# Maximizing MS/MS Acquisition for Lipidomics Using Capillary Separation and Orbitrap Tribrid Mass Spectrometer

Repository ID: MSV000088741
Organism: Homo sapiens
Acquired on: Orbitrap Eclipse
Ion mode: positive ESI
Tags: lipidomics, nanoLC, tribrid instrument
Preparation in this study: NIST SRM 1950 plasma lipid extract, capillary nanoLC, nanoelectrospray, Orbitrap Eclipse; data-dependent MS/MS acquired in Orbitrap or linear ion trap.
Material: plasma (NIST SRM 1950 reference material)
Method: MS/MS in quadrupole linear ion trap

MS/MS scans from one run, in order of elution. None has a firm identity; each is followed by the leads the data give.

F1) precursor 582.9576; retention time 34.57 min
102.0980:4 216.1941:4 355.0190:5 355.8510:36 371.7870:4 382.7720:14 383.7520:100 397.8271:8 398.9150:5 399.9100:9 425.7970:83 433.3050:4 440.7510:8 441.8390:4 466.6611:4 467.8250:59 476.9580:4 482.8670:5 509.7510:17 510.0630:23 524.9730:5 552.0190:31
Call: Likely inorganic or metal-containing ion. Confidence 0.65.

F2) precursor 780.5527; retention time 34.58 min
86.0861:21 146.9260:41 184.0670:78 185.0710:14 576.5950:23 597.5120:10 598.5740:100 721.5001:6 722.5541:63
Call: Ion formula probably C44H79NO8P+.

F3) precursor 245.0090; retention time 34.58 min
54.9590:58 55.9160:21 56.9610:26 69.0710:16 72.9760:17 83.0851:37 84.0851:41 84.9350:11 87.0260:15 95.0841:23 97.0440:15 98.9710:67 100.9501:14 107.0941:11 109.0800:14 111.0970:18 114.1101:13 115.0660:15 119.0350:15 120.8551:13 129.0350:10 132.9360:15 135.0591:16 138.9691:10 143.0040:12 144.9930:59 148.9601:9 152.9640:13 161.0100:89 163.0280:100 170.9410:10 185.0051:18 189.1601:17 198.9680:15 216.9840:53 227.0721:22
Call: No confident match or formula.

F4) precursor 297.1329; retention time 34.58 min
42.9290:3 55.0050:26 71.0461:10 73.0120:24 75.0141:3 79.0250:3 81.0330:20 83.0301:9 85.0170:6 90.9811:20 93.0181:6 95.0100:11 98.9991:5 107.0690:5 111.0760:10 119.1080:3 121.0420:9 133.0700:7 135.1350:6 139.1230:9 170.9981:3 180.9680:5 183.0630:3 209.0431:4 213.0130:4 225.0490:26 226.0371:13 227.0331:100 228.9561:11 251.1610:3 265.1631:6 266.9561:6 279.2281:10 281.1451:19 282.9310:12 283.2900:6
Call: Not annotated.

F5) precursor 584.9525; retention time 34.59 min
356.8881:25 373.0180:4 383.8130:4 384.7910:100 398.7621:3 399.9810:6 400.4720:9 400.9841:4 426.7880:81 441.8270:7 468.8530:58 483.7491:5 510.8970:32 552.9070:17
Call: Likely inorganic or metal-containing ion. Confidence 0.65.

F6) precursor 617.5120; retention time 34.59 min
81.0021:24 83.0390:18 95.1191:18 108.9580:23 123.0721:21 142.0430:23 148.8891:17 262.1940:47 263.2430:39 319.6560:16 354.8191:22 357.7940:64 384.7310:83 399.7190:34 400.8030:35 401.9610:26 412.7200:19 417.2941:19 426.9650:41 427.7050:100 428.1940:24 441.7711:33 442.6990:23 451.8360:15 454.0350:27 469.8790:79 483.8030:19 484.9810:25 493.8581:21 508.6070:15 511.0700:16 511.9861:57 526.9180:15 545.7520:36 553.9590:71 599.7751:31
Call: Likely inorganic or metal-containing ion. Confidence 0.65.

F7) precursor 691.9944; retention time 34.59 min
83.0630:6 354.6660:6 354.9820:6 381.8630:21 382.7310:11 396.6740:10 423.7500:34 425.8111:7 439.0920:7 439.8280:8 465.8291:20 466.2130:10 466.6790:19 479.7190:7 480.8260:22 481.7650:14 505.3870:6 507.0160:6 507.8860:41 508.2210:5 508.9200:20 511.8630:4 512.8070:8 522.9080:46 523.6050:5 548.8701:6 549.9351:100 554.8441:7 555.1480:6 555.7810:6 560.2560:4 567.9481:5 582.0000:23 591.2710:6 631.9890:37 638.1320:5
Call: Likely inorganic or metal-containing ion. Confidence 0.65.

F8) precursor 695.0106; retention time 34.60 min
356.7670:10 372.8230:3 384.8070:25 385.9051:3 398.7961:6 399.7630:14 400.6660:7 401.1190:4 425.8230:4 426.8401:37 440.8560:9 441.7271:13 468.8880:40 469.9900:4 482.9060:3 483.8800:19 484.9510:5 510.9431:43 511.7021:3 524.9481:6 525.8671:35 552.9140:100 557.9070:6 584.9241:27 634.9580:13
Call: Likely inorganic or metal-containing ion. Confidence 0.65.

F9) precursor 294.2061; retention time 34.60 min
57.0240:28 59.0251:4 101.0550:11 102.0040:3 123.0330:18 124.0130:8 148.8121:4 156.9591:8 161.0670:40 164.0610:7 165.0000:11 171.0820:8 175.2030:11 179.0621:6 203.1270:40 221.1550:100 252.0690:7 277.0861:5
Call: Ion formula probably C17H28NO3+. Much of the strong signal is not assigned to this ion.

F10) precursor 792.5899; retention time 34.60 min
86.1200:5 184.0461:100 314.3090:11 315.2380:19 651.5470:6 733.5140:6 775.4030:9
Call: Ion formula C46H83NO7P+; adduct and structure open. This scan alone may not settle the call.

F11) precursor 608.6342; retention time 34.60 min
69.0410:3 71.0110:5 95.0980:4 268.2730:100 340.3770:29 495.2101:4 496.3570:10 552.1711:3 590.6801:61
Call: Ion formula probably C40H82NO2+. This scan alone may not settle the call. Much of the strong signal is not assigned to this ion.

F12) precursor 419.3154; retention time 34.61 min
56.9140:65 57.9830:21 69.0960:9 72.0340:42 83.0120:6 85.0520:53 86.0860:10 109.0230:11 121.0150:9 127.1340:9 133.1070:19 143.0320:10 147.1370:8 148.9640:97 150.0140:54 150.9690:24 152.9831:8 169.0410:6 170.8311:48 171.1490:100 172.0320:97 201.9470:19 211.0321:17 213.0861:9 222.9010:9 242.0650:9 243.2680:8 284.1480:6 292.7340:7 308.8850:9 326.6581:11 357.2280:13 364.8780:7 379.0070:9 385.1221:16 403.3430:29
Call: No confident match or formula.

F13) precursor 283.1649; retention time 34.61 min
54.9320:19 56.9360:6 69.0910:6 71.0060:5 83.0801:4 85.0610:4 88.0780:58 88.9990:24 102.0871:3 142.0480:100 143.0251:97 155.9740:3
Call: Ion formula probably C14H23N2O4+. This scan alone may not settle the call. Much of the strong signal is not assigned to this ion.

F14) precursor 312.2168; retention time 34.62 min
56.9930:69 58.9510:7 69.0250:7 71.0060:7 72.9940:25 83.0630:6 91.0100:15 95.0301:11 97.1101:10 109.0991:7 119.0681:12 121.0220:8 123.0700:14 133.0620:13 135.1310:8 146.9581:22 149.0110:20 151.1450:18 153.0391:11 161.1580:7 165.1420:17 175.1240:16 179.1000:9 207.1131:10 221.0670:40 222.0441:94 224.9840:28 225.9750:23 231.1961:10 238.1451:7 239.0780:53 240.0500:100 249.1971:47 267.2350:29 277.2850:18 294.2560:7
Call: Ion formula probably C17H30NO4+. This scan alone may not settle the call. Much of the strong signal is not assigned to this ion.

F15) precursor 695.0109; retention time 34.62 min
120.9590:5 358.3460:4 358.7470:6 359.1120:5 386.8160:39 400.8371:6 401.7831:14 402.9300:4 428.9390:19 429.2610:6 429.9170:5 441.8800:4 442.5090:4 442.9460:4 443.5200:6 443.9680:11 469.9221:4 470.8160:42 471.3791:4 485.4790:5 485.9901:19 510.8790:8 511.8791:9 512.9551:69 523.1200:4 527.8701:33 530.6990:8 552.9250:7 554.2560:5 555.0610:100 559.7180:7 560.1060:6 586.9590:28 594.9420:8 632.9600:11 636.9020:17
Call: Likely inorganic or metal-containing ion. Confidence 0.65.

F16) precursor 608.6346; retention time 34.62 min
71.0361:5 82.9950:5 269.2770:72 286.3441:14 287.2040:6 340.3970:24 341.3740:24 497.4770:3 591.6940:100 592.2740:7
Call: Ion C40H82NO2+, likely [M+NH4]+ of C40H78O2; structure open. Much of the strong signal is not assigned to this ion.
